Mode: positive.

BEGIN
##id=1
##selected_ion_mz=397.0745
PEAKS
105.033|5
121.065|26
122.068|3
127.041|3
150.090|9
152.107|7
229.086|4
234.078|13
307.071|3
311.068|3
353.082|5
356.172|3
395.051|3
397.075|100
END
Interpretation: Ion formula probably C15H18NaO11+. This ion alone may not settle the call. It comes off at 64 s.

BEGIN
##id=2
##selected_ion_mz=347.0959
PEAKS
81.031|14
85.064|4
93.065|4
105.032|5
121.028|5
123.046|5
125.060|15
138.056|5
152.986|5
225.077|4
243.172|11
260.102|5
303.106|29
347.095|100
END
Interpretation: Losses from the precursor: CO2 to 303.106. Low-mass fragments fit 125.060 C7H9O2+. It comes off at 65 s.

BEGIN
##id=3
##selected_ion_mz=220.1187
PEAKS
85.065|5 "C5H9O+ (C4H9NO4 lost)"
90.055|29 "C3H8NO2+ (C6H10O3 lost)"
95.085|3 "C7H11+ (C2H7NO5 lost)"
98.024|4 "C4H4NO2+ (C5H14O3 lost)"
109.100|4
116.037|9
124.076|4 "C7H10NO+ (C2H8O4 lost)"
142.086|3 "C7H12NO2+ (C2H6O3 lost)"
147.115|3
158.999|3
184.100|8
202.107|25 "C9H16NO4+ (H2O lost)"
203.110|7
220.119|100 "C9H18NO5+ (precursor)"
END
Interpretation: [M+H]+ of C9H17NO5, probably pantothenic acid, CC(C)(CO)C(O)C(=O)NCCC(=O)O. Class: Organooxygen compounds. It comes off at 66 s.
Candidates for C9H17NO5 [M+H]+, with the chance of each: pantothenic acid, CC(C)(CO)C(O)C(=O)NCCC(=O)O: 0.88 | something else: 0.12

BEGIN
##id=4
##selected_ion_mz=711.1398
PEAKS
121.064|6 "C8H9O+"
127.039|10 "C6H7O3+"
337.054|7 "C13H14NaO9+"
353.086|5
386.146|11
397.075|100
398.079|14
END
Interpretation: Ion formula probably C28H32NaO20+. It comes off at 66 s.

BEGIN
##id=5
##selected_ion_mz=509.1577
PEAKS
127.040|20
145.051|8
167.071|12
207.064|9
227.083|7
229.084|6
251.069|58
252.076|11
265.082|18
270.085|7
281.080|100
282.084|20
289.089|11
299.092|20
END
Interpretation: Low-mass fragments fit 145.051 C7H5N4+, 127.040 C6H7O3+. It comes off at 66 s.

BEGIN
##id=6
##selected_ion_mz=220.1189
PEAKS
85.064|7 "C5H9O+ (C4H9NO4 lost)"
90.056|33 "C3H8NO2+ (C6H10O3 lost)"
98.024|3 "C4H4NO2+ (C5H14O3 lost)"
103.076|7 "C5H11O2+ (*C(O)C(C)(C)CO)"
116.035|3
124.074|3
135.116|3
160.099|3
174.055|3
184.098|11
202.108|32 "C9H16NO4+ (H2O lost)"
203.111|5
203.181|6
220.119|100 "C9H18NO5+ (precursor)"
END
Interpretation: [M+H]+ of C9H17NO5, probably pantothenic acid, CC(C)(CO)C(O)C(=O)NCCC(=O)O. It comes off at 67 s.
Candidates for C9H17NO5 [M+H]+, with the chance of each: pantothenic acid, CC(C)(CO)C(O)C(=O)NCCC(=O)O: 0.80 | something else: 0.20

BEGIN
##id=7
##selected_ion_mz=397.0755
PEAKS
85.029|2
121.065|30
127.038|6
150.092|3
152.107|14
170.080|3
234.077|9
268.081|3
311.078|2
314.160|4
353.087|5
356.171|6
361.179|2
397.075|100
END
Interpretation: Tentative formulas, best first: C11H18N4O10P+, score 0.16. Losses from the precursor: CO2 to 353.087. Low-mass fragments fit 152.107 C9H14NO+, 121.065 C8H9O+, 85.029 C4H5O2+. It comes off at 67 s.

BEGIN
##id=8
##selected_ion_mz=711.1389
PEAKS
127.039|15 "C6H7O3+"
337.055|5 "C15H13O9+"
353.087|6 "C16H17O9+"
397.076|100
398.079|15
399.082|4
END
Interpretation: Ion formula probably C28H32NaO20+. It comes off at 67 s.

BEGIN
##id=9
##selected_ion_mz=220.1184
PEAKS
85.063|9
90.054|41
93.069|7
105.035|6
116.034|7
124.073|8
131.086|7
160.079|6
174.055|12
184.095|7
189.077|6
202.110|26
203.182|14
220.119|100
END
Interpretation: Ion formula probably C9H18NO5+. It comes off at 68 s.

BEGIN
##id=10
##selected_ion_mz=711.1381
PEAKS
127.039|11 "C6H7O3+"
337.055|6 "C15H13O9+"
375.089|4 "C13H20NaO11+"
397.075|100 "C15H18NaO11+"
398.080|19
END
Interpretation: Ion formula probably C28H32NaO20+. It comes off at 69 s.

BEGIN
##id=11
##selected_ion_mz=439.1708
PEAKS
116.072|7
126.037|5
144.048|16
148.075|25 "C9H10NO+"
160.076|52 "C10H10NO+"
161.077|10
191.121|18
202.087|6 "C12H12NO2+"
229.090|7
306.100|37 "C18H14N2O3+•"
395.185|10
396.125|6
408.130|5 "C19H22NO9+ (CH5N lost)"
439.171|100 "C20H27N2O9+ (precursor)"
END
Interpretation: C20H27N2O9+; most likely C20H26N2O9 as [M+H]+. No structure assigned. A better scan would help confirm this. It comes off at 70 s.
Candidates for C20H26N2O9 [M+H]+, with the chance of each: CNCCc1c[nH]c2ccc(OC3OC(COC(=O)CC(=O)O)C(O)C(O)C3O)cc12 (in silico): 0.16 | something else: 0.84

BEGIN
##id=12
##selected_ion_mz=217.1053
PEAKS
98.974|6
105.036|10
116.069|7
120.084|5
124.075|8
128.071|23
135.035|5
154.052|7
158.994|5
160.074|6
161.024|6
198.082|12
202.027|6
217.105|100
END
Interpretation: No annotation. It comes off at 71 s.

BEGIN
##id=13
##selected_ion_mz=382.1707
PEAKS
90.055|14 "C3H8NO2+"
184.096|8 "C9H14NO3+ (C6H14O7 lost)"
202.108|13 "C9H16NO4+ (C6H12O6 lost)"
220.118|100 "C9H18NO5+ (C6H10O5 lost)"
221.121|7
252.074|6
362.252|9
END
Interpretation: [M+H]+ of C15H27NO10; a weak lead is CC(C)(COC1OC(CO)C(O)C(O)C1O)C(O)C(=O)NCCC(=O)O or something close to it. Class: Fatty Acyls. It comes off at 74 s.
Candidates for C15H27NO10 [M+H]+, with the chance of each: CC(C)(COC1OC(CO)C(O)C(O)C1O)C(O)C(=O)NCCC(=O)O: 0.23 | something else: 0.77

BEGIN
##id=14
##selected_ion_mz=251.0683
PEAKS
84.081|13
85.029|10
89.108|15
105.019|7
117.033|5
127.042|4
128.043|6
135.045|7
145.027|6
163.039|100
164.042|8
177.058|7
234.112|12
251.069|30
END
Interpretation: Low-mass fragments fit 105.019 C3H5O4+, 89.108 C4H13N2+, 85.029 C4H5O2+, 84.081 C5H10N+. It comes off at 75 s.

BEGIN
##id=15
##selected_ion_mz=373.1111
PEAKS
116.070|5
125.060|4 "C7H9O2+"
127.038|6
145.029|8 "C9H5O2+"
147.045|6 "C9H7O2+"
153.054|4 "C8H9O3+"
163.040|5 "C9H7O3+"
177.054|18 "C10H9O3+ (C4H13NaO7 lost)"
213.078|4
217.050|7 "C12H9O4+ (C2H13NaO6 lost)"
289.054|17 "C9H14NaO9+ (C5H8O lost)"
329.121|21 "C13H22NaO8+ (CO2 lost)"
330.125|4
373.111|100
END
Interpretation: Ion formula probably C14H22NaO10+. It comes off at 76 s.

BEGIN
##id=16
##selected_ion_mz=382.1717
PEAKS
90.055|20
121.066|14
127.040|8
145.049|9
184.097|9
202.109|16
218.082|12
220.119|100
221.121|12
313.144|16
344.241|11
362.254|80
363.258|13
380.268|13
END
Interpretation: Ion formula C15H28NO10+; adduct and structure open. A better scan would help confirm this. It comes off at 76 s.

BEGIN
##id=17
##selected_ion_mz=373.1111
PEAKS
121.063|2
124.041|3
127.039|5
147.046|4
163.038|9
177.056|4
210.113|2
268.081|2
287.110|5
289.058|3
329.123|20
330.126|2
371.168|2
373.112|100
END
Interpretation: Ion formula probably C14H22NaO10+. A better scan would help confirm this. It comes off at 79 s.

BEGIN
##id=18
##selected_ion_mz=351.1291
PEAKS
85.029|71 "C4H5O2+"
87.008|22 "C3H3O3+"
97.029|32 "C5H5O2+"
99.044|12 "C5H7O2+"
105.018|89 "C3H5O4+"
127.038|77 "C6H7O3+"
145.050|68 "C6H9O4+"
153.127|10 "C10H17O+ (C4H6O9 lost)"
159.028|16 "C6H7O5+ (C8H16O5 lost)"
188.036|11
190.086|100
231.049|19
249.063|16
349.141|13
END
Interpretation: C14H23O10+; most likely C14H22O10 as [M+H]+. No structure assigned. It comes off at 79 s.

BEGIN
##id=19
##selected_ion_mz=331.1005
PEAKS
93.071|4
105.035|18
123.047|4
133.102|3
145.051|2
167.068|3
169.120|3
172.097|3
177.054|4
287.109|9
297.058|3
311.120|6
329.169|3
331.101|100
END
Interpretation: Ion formula probably C12H20NaO9+. A better scan would help confirm this. It comes off at 79 s.

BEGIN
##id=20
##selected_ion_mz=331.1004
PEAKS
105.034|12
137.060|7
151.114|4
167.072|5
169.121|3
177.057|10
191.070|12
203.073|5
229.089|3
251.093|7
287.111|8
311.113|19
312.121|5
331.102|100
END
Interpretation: Losses from the precursor: CO2 to 287.111. It comes off at 81 s.

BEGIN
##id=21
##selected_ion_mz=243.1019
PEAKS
131.050|30 "C9H7O+ (C6H8O2 lost)"
159.044|16 "C10H7O2+ (C5H8O lost)"
171.044|6 "C11H7O2+ (C4H8O lost)"
173.059|10 "C11H9O2+ (C4H6O lost)"
175.040|12
187.040|20 "C11H7O3+ (C4H8 lost)"
189.055|62 "C11H9O3+ (C4H6 lost)"
190.057|11
201.056|21
203.073|8
212.083|7 "C14H12O2+•"
213.056|8
215.072|6
243.103|100 "C15H15O3+ (precursor)"
END
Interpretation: Ion formula C15H15O3+; adduct and structure open. Class: Coumarins and derivatives. A better scan would help confirm this. It comes off at 81 s.
Candidates, with the chance of each: Meranzin, COc1ccc2ccc(=O)oc2c1CC(O)C(C)(C)O as [M+H-2H2O]+: 0.12 | Micromarin F, COc1ccc2ccc(=O)oc2c1CC=C(C)CO as [M+H-H2O]+: 0.09 | Auraptenol, C=C(C)C(O)Cc1c(OC)ccc2ccc(=O)oc12 as [M+H-H2O]+: 0.05 | something else: 0.74

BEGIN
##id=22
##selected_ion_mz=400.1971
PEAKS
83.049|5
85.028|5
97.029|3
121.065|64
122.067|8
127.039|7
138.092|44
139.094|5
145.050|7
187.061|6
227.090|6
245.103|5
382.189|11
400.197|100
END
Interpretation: Low-mass fragments fit 138.092 C8H12NO+, 127.039 C6H7O3+, 121.065 C8H9O+, 97.029 C5H5O2+, 85.028 C4H5O2+, 83.049 C5H7O+. It comes off at 82 s.

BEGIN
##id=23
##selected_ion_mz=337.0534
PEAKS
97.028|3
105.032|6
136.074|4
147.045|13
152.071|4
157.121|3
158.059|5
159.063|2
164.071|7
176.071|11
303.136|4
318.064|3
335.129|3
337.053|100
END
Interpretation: Ion formula probably C13H14NaO9+. This ion alone may not settle the call. It comes off at 83 s.

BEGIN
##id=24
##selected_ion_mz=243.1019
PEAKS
131.050|24 "C9H7O+ (C6H8O2 lost)"
132.054|3
147.043|4 "C9H7O2+ (C6H8O lost)"
159.042|8
161.062|4
173.061|8 "C11H9O2+ (C4H6O lost)"
175.041|10
187.040|12 "C11H7O3+ (C4H8 lost)"
189.055|56 "C11H9O3+ (C4H6 lost)"
190.057|6
201.057|15
213.052|5
227.072|4
243.103|100 "C15H15O3+ (precursor)"
END
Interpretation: Ion formula C15H15O3+; adduct and structure open. Class: Coumarins and derivatives. A better scan would help confirm this. It comes off at 87 s.
Candidates, with the chance of each: Meranzin, COc1ccc2ccc(=O)oc2c1CC(O)C(C)(C)O as [M+H-2H2O]+: 0.12 | Micromarin F, COc1ccc2ccc(=O)oc2c1CC=C(C)CO as [M+H-H2O]+: 0.09 | Auraptenol, C=C(C)C(O)Cc1c(OC)ccc2ccc(=O)oc12 as [M+H-H2O]+: 0.05 | something else: 0.74

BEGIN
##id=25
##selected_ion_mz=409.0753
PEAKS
103.039|17 "C4H7O3+"
127.039|47 "C6H7O3+"
136.062|18
145.029|32 "C9H5O2+"
145.049|27 "C6H9O4+"
162.040|20
163.060|37 "C6H11O5+"
177.054|51
181.124|9
199.038|26
233.028|31 "C6H10NaO8+ (C10H8O3 lost)"
265.158|11
281.101|40 "C14H17O6+ (C2HNaO5 lost)"
409.077|100 "C16H18NaO11+ (precursor)"
END
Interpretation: Ion formula C16H18NaO11+; adduct and structure open. Class: Organooxygen compounds. A better scan would help confirm this. It comes off at 88 s.

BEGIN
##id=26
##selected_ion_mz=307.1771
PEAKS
114.103|10 "C5H12N3+ (*CCCCNC(=N)N)"
131.131|7
145.029|25 "C9H5O2+ (C6H18N4O lost)"
177.055|100 "C10H9O3+ feruloyl acylium"
178.058|6
290.151|5 "C15H20N3O3+ (NH3 lost)"
307.177|97 "C15H23N4O3+ (precursor)"
END
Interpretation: [M+H]+ of C15H22N4O3, probably Feruloyl agmatine, COc1cc(C=CC(=O)NCCCCNC(=N)N)ccc1O. Class: Cinnamic acids and derivatives. It comes off at 91 s.
Candidates for C15H22N4O3 [M+H]+, with the chance of each: Feruloyl agmatine, COc1cc(C=CC(=O)NCCCCNC(=N)N)ccc1O: 0.76 | something else: 0.24

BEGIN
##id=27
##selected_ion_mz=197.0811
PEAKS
99.039|9
105.033|18 "C7H5O+ (C3H8O3 lost)"
119.049|12 "C8H7O+ (C2H6O3 lost)"
123.043|12
125.058|13
140.051|16
148.083|9
151.039|88 "C8H7O3+ (C2H6O lost)"
151.070|10
152.072|8
161.037|9
179.071|20 "C10H11O3+ (H2O lost)"
179.108|14
197.082|100 "C10H13O4+ (precursor)"
END
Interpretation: C10H13O4+; most likely C10H12O4 as [M+H]+. No structure assigned. It comes off at 94 s.

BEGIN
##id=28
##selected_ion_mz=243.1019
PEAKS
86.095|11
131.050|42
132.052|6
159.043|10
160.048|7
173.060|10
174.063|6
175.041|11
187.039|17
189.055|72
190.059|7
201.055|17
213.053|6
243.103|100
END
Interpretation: Losses from the precursor: C3H6 to 201.055, C4H8 to 187.039. It comes off at 96 s.

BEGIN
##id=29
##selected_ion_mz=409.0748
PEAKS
145.028|14 "C9H5O2+"
177.055|44 "C10H9O3+"
178.059|4
199.036|26 "C10H8NaO3+"
233.028|42 "C6H10NaO8+ (C10H8O3 lost)"
246.114|8
259.101|5
260.113|4
271.110|9
341.113|7
373.142|5
391.155|14
407.178|4
409.075|100 "C16H18NaO11+ (precursor)"
END
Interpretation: [M+Na]+ of C16H18O11; probably O-Feruloylgalactaric acid, COc1cc(C=CC(=O)OC(C(=O)O)C(O)C(O)C(O)C(=O)O)ccc1O or a near isomer. A better scan would help confirm this. It comes off at 96 s.
Candidates for C16H18O11 [M+Na]+, with the chance of each: O-Feruloylgalactaric acid, COc1cc(C=CC(=O)OC(C(=O)O)C(O)C(O)C(O)C(=O)O)ccc1O: 0.47 | something else: 0.53

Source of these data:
Organism or sample type: Citrus sinensis
Instrument: maXis 4G
Preparation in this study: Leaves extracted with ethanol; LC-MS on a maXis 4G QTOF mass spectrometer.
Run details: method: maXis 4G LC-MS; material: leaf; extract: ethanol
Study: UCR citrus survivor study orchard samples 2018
